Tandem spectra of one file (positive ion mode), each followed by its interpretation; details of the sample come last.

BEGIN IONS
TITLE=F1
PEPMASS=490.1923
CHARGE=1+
328.1543 63
312.1304 15
311.1280 58
293.1031 43 C15H17O6+
179.0694 12
149.0597 12 C9H9O2+
137.0599 77 C8H9O2+
131.0494 100 C9H7O+
119.0494 43 C8H7O+
107.0861 14 C8H11+
107.0494 42 C7H7O+
103.0756 17 C5H11O2+
97.0288 12 C5H5O2+
89.0600 15 C4H9O2+
86.0969 27
85.0289 15 C4H5O2+
70.0657 36
59.0499 33 C3H7O+
END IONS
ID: Tentative composition C21H32NO12+. Estimated probability 0.69. Retention 9.8 min.

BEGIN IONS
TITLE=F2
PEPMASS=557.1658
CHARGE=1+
557.1655 5 C28H29O12+ precursor
396.1159 17
395.1131 58 C22H19O7+
379.1032 5 C18H19O9+
367.1192 11 C21H19O6+
349.1051 8
334.0827 6
317.0818 10 C20H13O4+
258.0891 20 C15H14O4+•
257.0806 5
138.0634 48
137.0600 100 C8H9O2+
127.0393 5 C6H7O3+
86.0970 7
85.0290 14 C4H5O2+
END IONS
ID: Tentative composition C28H29O12+. Estimated probability 0.67. Retention 9.8 min.

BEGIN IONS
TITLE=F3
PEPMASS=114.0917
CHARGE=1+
114.0918 100 C6H12NO+ precursor
97.0654 9 C6H9O+ (loss of NH3)
96.0814 4 C6H10N+ (loss of H2O)
86.0608 1 C4H8NO+ (loss of C2H4)
79.0549 7 C6H7+ (loss of H2O + NH3)
70.0658 1 C4H8N+ (loss of C2H4O)
69.0707 6 C5H9+ (loss of CH3NO)
69.0343 1 C4H5O+ (loss of C2H7N)
68.0502 2 C4H6N+ (loss of C2H6O)
END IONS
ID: C6H12NO+; most likely C6H11NO as [M+H]+. No structure assigned. Estimated probability 0.87. Retention 9.8 min.
Candidates for C6H11NO [M+H]+, with the chance of each: Caprolactam, OC1=NCCCCC1 0.35; none of these 0.65

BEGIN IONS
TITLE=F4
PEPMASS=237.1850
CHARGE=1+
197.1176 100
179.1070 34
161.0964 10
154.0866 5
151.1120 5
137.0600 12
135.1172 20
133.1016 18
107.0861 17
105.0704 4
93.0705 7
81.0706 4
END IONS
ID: C15H25O2+; most likely C15H24O2 as [M+H]+. No structure assigned. Some main peaks are unassigned, so the spectrum may be mixed. Retention 9.8 min.

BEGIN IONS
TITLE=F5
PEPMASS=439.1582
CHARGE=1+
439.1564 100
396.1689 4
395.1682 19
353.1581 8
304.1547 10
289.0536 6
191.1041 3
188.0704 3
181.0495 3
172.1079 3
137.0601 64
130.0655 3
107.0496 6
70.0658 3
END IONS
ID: Neutral losses: C3H2O3 to 353.1581. Small ions: 130.0655 C9H8N+, 107.0496 C7H7O+. Retention 9.7 min.

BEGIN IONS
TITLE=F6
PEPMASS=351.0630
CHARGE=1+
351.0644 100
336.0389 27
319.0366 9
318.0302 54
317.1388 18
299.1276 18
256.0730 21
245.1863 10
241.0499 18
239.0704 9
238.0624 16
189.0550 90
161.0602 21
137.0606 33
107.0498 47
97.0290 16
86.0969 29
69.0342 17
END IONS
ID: Small ions: 137.0606 C8H9O2+, 107.0498 C7H7O+, 97.0290 C5H5O2+, 86.0969 C5H12N+, 69.0342 C4H5O+. Possible markers: 86.0969 (leucine or isoleucine immonium). Retention 9.7 min.

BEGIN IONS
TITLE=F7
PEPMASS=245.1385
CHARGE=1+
245.1391 76 C12H21O5+ precursor
227.1284 14 C12H19O4+ (loss of H2O)
189.1125 66 C9H17O4+ (loss of C3H4O)
151.0869 100
139.0867 13
134.0604 38
125.0965 69 C8H13O+
107.0861 18 C8H11+
107.0497 17 C7H7O+
97.1018 71 C7H13+
96.0815 12
90.0557 21
83.0863 25 C6H11+
81.0707 11 C6H9+
79.0549 12 C6H7+
67.0550 15 C5H7+
57.0344 21 C3H5O+
55.0551 28 C4H7+
END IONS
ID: The ion is C12H21O5+. Estimated probability 1.00. Retention 9.8 min.

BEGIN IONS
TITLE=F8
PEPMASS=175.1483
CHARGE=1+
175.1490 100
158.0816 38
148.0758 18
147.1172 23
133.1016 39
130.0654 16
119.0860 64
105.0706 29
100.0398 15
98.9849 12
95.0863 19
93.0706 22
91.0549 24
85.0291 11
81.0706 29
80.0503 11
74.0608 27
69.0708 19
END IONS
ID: Neutral losses: C2H4 to 147.1172, C3H6 to 133.1016, C4H8 to 119.0860. Small ions: 147.1172 C11H15+, 133.1016 C10H13+, 119.0860 C9H11+, 105.0706 C8H9+, 95.0863 C7H11+, 93.0706 C7H9+, 91.0549 C7H7+, 81.0706 C6H9+. Possible markers: 91.0549 (benzyl or tropylium). Retention 9.8 min.

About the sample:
Sample origin: Cyrtopodium glutiniferum
MS platform: Q Exactive Plus
Preparation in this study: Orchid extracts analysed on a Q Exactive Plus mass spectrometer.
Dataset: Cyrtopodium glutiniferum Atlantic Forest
